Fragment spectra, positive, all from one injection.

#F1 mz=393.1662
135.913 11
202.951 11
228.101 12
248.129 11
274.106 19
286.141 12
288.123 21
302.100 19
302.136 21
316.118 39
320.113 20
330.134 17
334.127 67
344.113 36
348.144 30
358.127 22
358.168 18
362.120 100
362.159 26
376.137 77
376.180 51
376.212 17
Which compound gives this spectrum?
Mass differences fit CH3NO to 348.144. Elutes at 234 s.

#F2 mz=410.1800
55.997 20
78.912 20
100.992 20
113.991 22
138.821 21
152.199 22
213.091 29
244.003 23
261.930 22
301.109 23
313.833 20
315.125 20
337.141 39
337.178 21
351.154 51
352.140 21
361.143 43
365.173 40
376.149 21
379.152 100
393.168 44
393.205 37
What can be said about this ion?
Ion formula probably C20H28NO8+. This ion alone may not settle the call. Much of the strong signal is not assigned to this ion. Elutes at 251 s.

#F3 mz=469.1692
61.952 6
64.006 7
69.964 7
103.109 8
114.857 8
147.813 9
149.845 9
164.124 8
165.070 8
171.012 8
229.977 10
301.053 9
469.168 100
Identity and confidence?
Ion formula probably C22H29O11+. This ion alone may not settle the call. Elutes at 269 s.

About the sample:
Source given for the study: environmental samples
Instrument: Q Exactive
Material: deep seawater dissolved organic matter
Setting: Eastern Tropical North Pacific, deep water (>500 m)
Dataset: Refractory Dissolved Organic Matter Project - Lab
